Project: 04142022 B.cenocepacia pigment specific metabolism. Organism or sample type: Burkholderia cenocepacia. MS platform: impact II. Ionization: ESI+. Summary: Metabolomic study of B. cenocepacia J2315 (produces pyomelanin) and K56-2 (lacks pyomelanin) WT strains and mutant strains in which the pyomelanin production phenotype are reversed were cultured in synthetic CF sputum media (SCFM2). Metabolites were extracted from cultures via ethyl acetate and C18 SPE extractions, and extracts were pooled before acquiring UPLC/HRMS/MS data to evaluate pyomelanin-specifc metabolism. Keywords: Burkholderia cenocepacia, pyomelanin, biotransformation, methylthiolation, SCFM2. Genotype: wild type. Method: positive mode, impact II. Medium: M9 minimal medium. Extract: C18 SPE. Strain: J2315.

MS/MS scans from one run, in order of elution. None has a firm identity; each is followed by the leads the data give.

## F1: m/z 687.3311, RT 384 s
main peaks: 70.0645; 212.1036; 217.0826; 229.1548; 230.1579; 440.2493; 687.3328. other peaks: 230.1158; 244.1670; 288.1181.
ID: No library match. No confident formula. Low-mass fragments fit 70.0645 C4H8N+.

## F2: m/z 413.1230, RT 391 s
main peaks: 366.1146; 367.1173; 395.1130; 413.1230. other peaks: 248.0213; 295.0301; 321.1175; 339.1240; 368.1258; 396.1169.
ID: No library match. Formula candidates: C23H17N4O4+ (60% of fragment height). If C23H17N4O4+: fragments: 395.1130 C23H15N4O3+, 367.1173 C22H15N4O2+. Losses from the precursor: H2O to 395.1130, CH2O2 to 367.1173.

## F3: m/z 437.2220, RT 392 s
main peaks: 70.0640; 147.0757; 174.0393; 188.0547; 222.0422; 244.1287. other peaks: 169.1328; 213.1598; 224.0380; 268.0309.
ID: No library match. No confident formula. Low-mass fragments fit 174.0393 C6H8NO5+, 169.1328 C9H17N2O+, 147.0757 C5H11N2O3+.

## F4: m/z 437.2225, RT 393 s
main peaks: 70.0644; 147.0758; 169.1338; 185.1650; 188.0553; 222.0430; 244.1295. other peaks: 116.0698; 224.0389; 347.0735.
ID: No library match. No confident formula. Low-mass fragments fit 147.0758 C5H11N2O3+, 116.0698 C5H10NO2+, 70.0644 C4H8N+.

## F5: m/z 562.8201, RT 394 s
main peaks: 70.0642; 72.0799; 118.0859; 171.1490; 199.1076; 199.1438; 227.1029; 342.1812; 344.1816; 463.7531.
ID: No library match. No confident formula. Low-mass fragments fit 171.1490 C9H19N2O+, 118.0859 C5H12NO2+.

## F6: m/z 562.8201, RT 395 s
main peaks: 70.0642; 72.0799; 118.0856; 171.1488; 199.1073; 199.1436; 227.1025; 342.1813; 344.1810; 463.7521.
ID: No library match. No confident formula. Low-mass fragments fit 171.1488 C9H19N2O+, 118.0856 C5H12NO2+.

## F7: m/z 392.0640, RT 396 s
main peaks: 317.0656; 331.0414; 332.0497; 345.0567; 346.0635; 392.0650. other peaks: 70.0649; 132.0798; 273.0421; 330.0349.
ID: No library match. No confident formula. Low-mass fragments fit 132.0798 C9H10N+, 70.0649 C4H8N+.

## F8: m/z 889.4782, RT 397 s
main peaks: 70.0642 [C4H8N+]; 217.1332 [C13H17N2O+]; 229.1543 [C11H21N2O3+]; 235.1441 [C13H19N2O2+]; 245.1282 [C14H17N2O2+]; 263.1389 [C14H19N2O3+]; 286.1759; 383.2285; 384.2319; 889.4797 [precursor].
ID: [M+H]+ of C46H64N8O10; a weak lead is CCC(C)C(NC(=O)C1CCCN1C(=O)CNC(=O)C1CCCN1C(=O)C(Cc1ccccc1)NC(=O)C1CCCN1C(=O)C(Cc1ccc(O)cc1)NC(=O)C(N)C(C)C)C(=O)O or something close to it. Class: Carboxylic acids and derivatives. (p = 0.51).
Ranked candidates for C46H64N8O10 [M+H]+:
  CCC(C)C(NC(=O)C1CCCN1C(=O)CNC(=O)C1CCCN1C(=O)C(Cc1ccccc1)NC(=O)C1CCCN1C(=O)C(Cc1ccc(O)cc1)NC(=O)C(N)C(C)C)C(=O)O, p=38%
  not listed, p=62%

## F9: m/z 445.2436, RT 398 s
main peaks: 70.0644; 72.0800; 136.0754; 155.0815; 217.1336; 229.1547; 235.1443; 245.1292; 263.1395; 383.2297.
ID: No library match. No confident formula. Low-mass fragments fit 136.0754 C8H10NO+, 72.0800 C4H10N+, 70.0644 C4H8N+.

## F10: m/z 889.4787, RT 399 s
main peaks: 70.0643 [C4H8N+]; 155.0809 [C7H11N2O2+]; 217.1330 [C13H17N2O+]; 229.1544 [C11H21N2O3+]; 245.1283 [C14H17N2O2+]; 263.1392; 286.1758; 383.2286; 384.2322; 889.4805 [precursor].
ID: [M+H]+ of C46H64N8O10; a weak lead is CCC(C)C(NC(=O)C1CCCN1C(=O)CNC(=O)C1CCCN1C(=O)C(Cc1ccccc1)NC(=O)C1CCCN1C(=O)C(Cc1ccc(O)cc1)NC(=O)C(N)C(C)C)C(=O)O or something close to it. Class: Carboxylic acids and derivatives. (p = 0.51).
Ranked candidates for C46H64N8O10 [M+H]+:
  CCC(C)C(NC(=O)C1CCCN1C(=O)CNC(=O)C1CCCN1C(=O)C(Cc1ccccc1)NC(=O)C1CCCN1C(=O)C(Cc1ccc(O)cc1)NC(=O)C(N)C(C)C)C(=O)O, p=38%
  not listed, p=62%

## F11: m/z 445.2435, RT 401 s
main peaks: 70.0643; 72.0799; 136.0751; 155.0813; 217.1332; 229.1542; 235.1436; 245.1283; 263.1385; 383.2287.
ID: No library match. No confident formula. Low-mass fragments fit 155.0813 C7H11N2O2+, 136.0751 C8H10NO+.

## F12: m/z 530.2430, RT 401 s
main peaks: 70.0642; 213.0868; 230.1136; 291.1004 [C19H15O3+]. other peaks: 155.0806; 183.1498; 222.0415; 229.1546; 231.1163; 245.1284.
ID: Ion formula probably C21H40NO14+. This spectrum alone may not be enough to confirm it. (p = 0.57)

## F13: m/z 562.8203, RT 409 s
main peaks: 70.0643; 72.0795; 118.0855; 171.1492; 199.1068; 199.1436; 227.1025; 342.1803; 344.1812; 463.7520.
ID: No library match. No confident formula. Low-mass fragments fit 118.0855 C5H12NO2+.

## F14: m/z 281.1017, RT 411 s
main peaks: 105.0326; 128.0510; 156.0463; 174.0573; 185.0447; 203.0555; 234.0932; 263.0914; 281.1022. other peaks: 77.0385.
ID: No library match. No confident formula. Losses from the precursor: H2O to 263.0914, C6H6 to 203.0555. Low-mass fragments fit 105.0326 C7H5O+, 77.0385 C6H5+.

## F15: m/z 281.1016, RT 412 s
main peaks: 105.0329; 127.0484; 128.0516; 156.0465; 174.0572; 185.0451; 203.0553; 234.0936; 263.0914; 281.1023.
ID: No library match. No confident formula. Losses from the precursor: H2O to 263.0914, C6H6 to 203.0553.
